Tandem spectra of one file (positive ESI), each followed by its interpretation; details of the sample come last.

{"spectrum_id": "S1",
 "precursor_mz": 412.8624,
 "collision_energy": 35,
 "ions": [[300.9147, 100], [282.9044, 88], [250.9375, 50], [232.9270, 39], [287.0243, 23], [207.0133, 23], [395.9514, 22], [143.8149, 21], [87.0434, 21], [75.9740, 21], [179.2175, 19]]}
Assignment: Reads as inorganic or metal-containing ion. (p = 0.80). Retention 837 s.

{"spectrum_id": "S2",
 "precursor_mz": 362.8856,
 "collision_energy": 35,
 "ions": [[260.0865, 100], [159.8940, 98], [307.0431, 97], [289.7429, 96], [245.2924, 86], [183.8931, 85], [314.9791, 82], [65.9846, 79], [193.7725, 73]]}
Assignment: Reads as inorganic or metal-containing ion. (p = 0.65). Retention 837 s.

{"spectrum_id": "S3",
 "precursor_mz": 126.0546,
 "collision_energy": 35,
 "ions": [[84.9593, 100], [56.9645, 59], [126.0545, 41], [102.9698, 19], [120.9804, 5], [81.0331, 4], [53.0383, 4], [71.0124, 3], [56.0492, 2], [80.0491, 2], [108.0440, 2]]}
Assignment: The ion is C6H8NO2+. This scan alone may not settle the call. Much of the strong signal is not assigned to this ion. The spectrum may be mixed. Retention 838 s.

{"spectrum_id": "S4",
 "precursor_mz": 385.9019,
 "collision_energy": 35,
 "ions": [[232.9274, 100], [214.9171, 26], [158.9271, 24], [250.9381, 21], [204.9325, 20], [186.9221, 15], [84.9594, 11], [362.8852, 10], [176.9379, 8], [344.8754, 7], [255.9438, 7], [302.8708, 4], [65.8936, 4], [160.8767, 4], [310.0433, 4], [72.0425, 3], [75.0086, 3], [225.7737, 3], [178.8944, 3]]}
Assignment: Reads as inorganic or metal-containing ion. (p = 0.80). Retention 838 s.

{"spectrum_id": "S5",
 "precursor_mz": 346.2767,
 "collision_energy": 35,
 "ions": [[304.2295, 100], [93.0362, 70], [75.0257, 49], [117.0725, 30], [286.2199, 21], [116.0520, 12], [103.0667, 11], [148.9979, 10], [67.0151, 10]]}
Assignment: Losses from the precursor: C3H6 to 304.2295. Ranked ion formulas (unconfirmed): C19H40NO2S+ (71% of fragment height). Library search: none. Retention 838 s.

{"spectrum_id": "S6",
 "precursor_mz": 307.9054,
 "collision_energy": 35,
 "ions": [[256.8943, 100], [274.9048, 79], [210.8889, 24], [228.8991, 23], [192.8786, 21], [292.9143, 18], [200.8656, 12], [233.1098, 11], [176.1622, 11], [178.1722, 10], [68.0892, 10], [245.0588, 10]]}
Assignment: Reads as inorganic or metal-containing ion. (p = 0.80). Retention 838 s.

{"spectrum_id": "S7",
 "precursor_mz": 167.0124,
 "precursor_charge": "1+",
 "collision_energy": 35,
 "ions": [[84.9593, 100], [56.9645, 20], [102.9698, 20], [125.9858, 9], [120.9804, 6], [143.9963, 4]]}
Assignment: Reads as inorganic or metal-containing ion. (p = 0.80). Retention 838 s.

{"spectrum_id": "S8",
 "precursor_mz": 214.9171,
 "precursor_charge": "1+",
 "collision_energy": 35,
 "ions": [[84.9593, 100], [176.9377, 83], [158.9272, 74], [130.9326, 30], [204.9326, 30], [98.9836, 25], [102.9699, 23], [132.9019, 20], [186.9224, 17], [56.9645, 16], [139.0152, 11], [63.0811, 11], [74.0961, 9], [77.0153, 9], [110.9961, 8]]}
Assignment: Reads as inorganic or metal-containing ion. (p = 0.80). Retention 838 s.

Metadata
Organism or sample type: Homo sapiens
Mass spectrometer: Obitrap ID-X Tribrid
Method: HILIC, positive ESI, metabolomics
Material: tibial bone
Clinical group: deceased body donor
Time: 219 days post-mortem
Decomposition stage: Skeletonised
Study: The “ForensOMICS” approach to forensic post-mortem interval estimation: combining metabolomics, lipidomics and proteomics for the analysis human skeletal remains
